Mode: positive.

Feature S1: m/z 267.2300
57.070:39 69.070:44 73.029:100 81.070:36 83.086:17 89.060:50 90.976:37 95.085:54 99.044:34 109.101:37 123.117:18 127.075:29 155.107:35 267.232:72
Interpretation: Tentative composition C17H31O2+. The call may need more than this one scan. Observed at 641 s.

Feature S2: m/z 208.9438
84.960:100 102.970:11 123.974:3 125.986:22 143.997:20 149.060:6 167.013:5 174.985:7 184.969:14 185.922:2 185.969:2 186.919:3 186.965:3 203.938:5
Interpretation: Reads as inorganic or metal-containing ion. Observed at 560 s.

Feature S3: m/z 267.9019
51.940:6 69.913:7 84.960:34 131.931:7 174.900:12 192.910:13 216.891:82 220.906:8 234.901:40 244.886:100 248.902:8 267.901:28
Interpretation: Reads as inorganic or metal-containing ion. Observed at 570 s.

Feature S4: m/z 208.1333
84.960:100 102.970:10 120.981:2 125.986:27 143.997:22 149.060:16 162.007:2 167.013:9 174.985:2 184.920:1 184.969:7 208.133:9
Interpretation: Tentative composition C12H18NO2+. Much of the strong signal is not assigned to this ion. Observed at 587 s.

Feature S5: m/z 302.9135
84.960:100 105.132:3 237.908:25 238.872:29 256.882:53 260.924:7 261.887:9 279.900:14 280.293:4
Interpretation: Reads as inorganic or metal-containing ion. Observed at 597 s.

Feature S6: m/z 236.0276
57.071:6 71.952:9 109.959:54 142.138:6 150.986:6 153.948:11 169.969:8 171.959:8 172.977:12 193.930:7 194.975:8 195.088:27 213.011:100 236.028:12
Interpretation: Reads as inorganic or metal-containing ion. Observed at 607 s.

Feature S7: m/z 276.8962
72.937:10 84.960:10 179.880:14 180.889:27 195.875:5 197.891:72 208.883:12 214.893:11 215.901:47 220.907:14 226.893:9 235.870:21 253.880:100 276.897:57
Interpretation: Reads as inorganic or metal-containing ion. Observed at 554 s.

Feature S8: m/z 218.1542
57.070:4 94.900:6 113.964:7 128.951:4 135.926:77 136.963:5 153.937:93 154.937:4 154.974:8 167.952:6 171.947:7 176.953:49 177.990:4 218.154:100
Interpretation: Tentative composition C14H20NO+. The call may need more than this one scan. Much of the strong signal is not assigned to this ion. Observed at 636 s.

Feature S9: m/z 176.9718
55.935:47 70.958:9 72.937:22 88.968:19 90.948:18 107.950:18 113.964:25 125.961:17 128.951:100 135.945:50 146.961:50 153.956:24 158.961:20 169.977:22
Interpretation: Reads as inorganic or metal-containing ion. Observed at 565 s.

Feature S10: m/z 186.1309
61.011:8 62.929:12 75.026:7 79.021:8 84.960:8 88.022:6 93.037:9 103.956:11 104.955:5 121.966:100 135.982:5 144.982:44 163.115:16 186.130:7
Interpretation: Assigned ions: 75.026 C3H7S+, 61.011 C2H5S+. Tentative composition C10H20NS+. Much of the strong signal is not assigned to this ion. Observed at 611 s.

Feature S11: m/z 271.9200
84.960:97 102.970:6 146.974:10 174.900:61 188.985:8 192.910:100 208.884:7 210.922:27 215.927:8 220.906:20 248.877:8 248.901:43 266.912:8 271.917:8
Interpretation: Reads as inorganic or metal-containing ion. Observed at 548 s.

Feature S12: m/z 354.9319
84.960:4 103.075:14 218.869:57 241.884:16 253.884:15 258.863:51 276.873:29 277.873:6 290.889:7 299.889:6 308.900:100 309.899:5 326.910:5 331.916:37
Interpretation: Reads as inorganic or metal-containing ion. Observed at 622 s.

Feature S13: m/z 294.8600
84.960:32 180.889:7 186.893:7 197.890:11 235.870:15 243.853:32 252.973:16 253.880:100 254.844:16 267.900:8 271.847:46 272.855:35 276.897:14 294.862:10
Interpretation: Reads as inorganic or metal-containing ion. Observed at 586 s.

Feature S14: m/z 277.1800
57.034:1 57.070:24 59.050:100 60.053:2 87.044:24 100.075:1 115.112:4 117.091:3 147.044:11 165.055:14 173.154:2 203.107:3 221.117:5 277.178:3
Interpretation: Peaks explained: 165.055 C9H9O3+, 87.044 C4H7O2+, 59.050 C3H7O+, 57.070 C4H9+. Tentatively 3,5-Di-tert-butyl-4-hydroxycinnamic acid, (E)-, CC(C)(C)c1cc(C=CC(=O)O)cc(C(C)(C)C)c1O (C17H24O3, [M+H]+). Observed at 628 s.
Structure candidates for C17H24O3 [M+H]+, most likely first: 3,5-Di-tert-butyl-4-hydroxycinnamic acid, (E)-, CC(C)(C)c1cc(C=CC(=O)O)cc(C(C)(C)C)c1O (0.67); something else (0.33)

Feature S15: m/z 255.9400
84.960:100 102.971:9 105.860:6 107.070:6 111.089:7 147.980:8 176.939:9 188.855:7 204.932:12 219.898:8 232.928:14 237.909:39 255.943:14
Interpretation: Reads as inorganic or metal-containing ion. Observed at 562 s.

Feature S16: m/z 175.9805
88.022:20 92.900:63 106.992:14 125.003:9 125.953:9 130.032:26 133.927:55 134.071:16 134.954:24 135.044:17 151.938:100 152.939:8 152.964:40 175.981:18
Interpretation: Reads as inorganic or metal-containing ion. Observed at 609 s.

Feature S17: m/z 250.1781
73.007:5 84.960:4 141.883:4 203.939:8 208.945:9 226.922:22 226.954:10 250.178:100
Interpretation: Reads as inorganic or metal-containing ion. Observed at 617 s.

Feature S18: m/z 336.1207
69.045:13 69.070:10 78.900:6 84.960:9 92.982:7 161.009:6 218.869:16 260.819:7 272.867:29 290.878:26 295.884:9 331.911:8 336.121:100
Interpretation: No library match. Formula: undetermined. Observed at 625 s.

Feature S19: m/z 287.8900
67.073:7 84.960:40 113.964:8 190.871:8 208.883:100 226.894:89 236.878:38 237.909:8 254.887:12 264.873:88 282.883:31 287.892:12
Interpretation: Reads as inorganic or metal-containing ion. Observed at 569 s.

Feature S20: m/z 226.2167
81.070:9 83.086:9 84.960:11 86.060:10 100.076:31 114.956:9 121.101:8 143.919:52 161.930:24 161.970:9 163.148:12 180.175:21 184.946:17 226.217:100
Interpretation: Tentative composition C14H28NO+. The call may need more than this one scan. Observed at 612 s.

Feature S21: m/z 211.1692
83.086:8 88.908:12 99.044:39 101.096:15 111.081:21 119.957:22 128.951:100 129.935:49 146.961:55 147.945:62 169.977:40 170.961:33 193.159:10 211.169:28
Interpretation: Tentative composition C13H23O2+. The call may need more than this one scan. Much of the strong signal is not assigned to this ion. Observed at 630 s.

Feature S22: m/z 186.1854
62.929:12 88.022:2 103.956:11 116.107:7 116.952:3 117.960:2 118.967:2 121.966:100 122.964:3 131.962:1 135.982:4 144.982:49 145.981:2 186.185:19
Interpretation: Tentative composition C11H24NO+. The call may need more than this one scan. Much of the strong signal is not assigned to this ion. Observed at 628 s.

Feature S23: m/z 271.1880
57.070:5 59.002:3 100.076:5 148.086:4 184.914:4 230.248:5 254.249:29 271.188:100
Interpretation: Composition C13H28NaO4+; not identified further. This ion alone may not settle the call. Observed at 622 s.

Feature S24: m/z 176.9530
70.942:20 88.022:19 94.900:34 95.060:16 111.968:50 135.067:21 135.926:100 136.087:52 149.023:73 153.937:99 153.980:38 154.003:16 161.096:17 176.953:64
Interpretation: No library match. Formula: undetermined. Observed at 629 s.

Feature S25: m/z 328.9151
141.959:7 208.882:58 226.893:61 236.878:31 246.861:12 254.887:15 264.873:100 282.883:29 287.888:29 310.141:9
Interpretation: Reads as inorganic or metal-containing ion. Observed at 546 s.

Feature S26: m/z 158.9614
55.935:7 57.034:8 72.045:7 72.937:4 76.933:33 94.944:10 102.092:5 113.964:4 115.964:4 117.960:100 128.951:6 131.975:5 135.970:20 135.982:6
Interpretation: Reads as inorganic or metal-containing ion. Observed at 615 s.

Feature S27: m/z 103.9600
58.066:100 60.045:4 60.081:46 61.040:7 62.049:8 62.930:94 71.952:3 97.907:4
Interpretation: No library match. Formula: undetermined. Observed at 632 s.

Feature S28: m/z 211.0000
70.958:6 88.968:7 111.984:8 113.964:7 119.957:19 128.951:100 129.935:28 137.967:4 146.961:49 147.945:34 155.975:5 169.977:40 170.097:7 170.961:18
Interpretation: Reads as inorganic or metal-containing ion. Observed at 627 s.

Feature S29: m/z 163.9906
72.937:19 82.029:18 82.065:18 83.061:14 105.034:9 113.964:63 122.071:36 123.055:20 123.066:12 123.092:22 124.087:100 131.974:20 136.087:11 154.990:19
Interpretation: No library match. Formula: undetermined. Observed at 638 s.

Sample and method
Mass spectrometer: Q Exactive
Study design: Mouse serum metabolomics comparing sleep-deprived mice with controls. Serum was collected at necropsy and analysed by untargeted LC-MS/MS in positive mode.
Run type: blank
Method: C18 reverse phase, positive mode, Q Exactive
Data set: ONR Primary - plasma
Keywords: sleep, GNPS, plasma, metabolomics
